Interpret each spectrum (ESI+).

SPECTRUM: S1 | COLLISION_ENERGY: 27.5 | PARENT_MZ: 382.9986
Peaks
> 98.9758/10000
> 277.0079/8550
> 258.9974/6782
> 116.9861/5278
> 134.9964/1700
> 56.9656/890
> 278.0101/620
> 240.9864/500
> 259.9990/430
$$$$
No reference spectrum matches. Ranked ion formulas (unconfirmed): C16H10Cl2FN2O4+ (score 0.25, explains 82%).

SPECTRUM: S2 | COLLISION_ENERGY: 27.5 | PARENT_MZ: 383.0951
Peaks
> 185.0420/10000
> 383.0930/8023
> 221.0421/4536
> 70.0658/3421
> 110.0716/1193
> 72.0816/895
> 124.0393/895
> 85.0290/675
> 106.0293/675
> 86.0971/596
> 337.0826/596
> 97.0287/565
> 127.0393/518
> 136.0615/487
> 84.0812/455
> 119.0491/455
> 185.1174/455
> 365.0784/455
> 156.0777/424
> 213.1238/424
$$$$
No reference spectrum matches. No confident formula. Precursor loses C6H10O5 to 221.0421. By mass alone: 127.0393 C6H7O3+, 124.0393 C6H6NO2+, 110.0716 C5H8N3+, 97.0287 C5H5O2+, 85.0290 C4H5O2+.

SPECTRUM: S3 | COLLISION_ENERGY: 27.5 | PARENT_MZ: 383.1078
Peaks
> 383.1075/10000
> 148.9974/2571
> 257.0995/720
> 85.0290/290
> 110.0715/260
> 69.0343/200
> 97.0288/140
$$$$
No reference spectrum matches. No confident formula. By mass alone: 110.0715 C5H8N3+, 97.0288 C5H5O2+, 85.0290 C4H5O2+.

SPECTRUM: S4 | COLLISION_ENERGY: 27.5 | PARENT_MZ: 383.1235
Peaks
> 383.1231/10000 C20H19N2O6+ (precursor)
> 279.0609/3359 C12H11N2O6+ (loss of C8H8)
> 167.0213/2581 C7H5NO4+•
> 70.0659/1060 C4H8N+
> 169.0607/1050 C7H9N2O3+
> 141.0657/1010 C6H9N2O2+
> 185.0318/1010 C7H7NO5+•
> 271.0837/880 C15H13NO4+•
> 233.0556/840 C11H9N2O4+ (loss of C9H10O2)
> 237.0503/840 C10H9N2O5+ (loss of C10H10O)
> 95.0608/560 C5H7N2+
> 131.0491/440 C9H7O+
> 168.0289/420 C7H6NO4+
> 84.0449/350 C4H6NO+
> 191.0449/310 C9H7N2O3+ (loss of C11H12O3)
> 107.0132/300
> 166.0134/300 C7H4NO4+
> 209.0557/280 C9H9N2O4+ (loss of C11H10O2)
> 221.0080/280
> 165.0658/260 C8H9N2O2+
> 235.0717/250 C11H11N2O4+ (loss of C9H8O2)
> 138.0185/240 C6H4NO3+
$$$$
Best ion formula, uncertain: C20H19N2O6+. Estimated probability 0.58.

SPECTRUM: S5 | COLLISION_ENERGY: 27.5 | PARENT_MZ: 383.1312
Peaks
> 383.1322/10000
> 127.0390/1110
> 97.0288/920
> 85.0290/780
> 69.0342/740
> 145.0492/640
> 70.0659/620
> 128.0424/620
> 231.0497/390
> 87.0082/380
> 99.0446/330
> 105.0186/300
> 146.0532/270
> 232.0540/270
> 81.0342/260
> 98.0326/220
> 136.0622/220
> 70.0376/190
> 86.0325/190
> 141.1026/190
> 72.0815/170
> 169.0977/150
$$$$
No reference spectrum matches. No confident formula. By mass alone: 169.0977 C8H13N2O2+, 141.1026 C7H13N2O+, 136.0622 C5H6N5+, 127.0390 C6H7O3+, 105.0186 C3H5O4+, 99.0446 C5H7O2+, 97.0288 C5H5O2+, 87.0082 C3H3O3+, 85.0290 C4H5O2+. Often a marker: 136.0622 (protonated adenine); isomers are possible.

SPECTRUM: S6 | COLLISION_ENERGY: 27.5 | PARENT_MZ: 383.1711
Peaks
> 70.0658/10000 C4H8N+
> 112.0872/1851 C5H10N3+
$$$$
Best ion formula, uncertain: C20H23N4O4+. Estimated probability 0.51.

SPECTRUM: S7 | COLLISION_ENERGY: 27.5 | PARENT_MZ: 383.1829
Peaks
> 214.9951/10000
> 98.9846/8320
> 287.0545/3250
> 138.9793/3201
> 93.0703/2661 C7H9+
> 105.0702/2549 C8H9+
> 67.0551/2480 C5H7+
> 110.9845/2380
> 95.0496/2300 C6H7O+
> 91.0548/2070 C7H7+
> 95.0861/1990 C7H11+
> 119.0858/1870 C9H11+
> 81.0706/1680 C6H9+
> 109.1014/1620 C8H13+
> 221.1533/1610 C14H21O2+ (loss of C7H7NaO3)
> 79.0550/1510 C6H7+
> 107.0860/1450 C8H11+
> 89.0240/1410 C3H5O3+
> 121.1015/1370 C9H13+
> 145.1012/1360 C11H13+
> 133.1014/1260 C10H13+
> 173.0962/1260 C12H13O+
$$$$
Tentatively Aldosterone, CC12CCC(=O)C=C1CCC1C2C(O)CC2(C=O)C(C(=O)CO)CCC12 (C21H28O5, [M+Na]+). Estimated probability 0.57.
Possible structures for C21H28O5 [M+Na]+ (probability): Aldosterone, CC12CCC(=O)C=C1CCC1C2C(O)CC2(C=O)C(C(=O)CO)CCC12 (57%) | something else (43%)

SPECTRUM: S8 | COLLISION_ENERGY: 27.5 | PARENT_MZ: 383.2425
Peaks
> 137.0597/10000 C8H9O2+
> 277.1796/7271 C17H25O3+ (loss of C4H10O3)
> 81.0705/2930 C6H9+
> 111.0443/1851 C6H7O2+
> 249.1849/1410 C16H25O2+ (loss of C5H10O4)
> 109.0651/1120 C7H9O+
> 67.0551/1070 C5H7+
> 231.1742/1070 C16H23O+ (loss of C5H12O5)
> 295.1905/1020 C17H27O4+ (loss of C4H8O2)
> 383.2425/940 C21H35O6+ (precursor)
> 125.0599/830 C7H9O2+
> 95.0861/750 C7H11+
> 55.0187/740 C3H3O+
> 287.0551/680
> 79.0549/630 C6H7+
> 161.0961/620 C11H13O+
> 93.0703/600 C7H9+
> 203.1792/550 C15H23+ (loss of C6H12O6)
> 133.1014/540 C10H13+
> 135.1169/540 C10H15+
> 55.0551/530 C4H7+
> 109.1017/530 C8H13+
$$$$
Likely formula C21H34O6 ([M+H]+, ion C21H35O6+). Estimated probability 0.80.

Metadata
Study organism: Scutellaria barbata
Mass spectrometer: Q Exactive
Data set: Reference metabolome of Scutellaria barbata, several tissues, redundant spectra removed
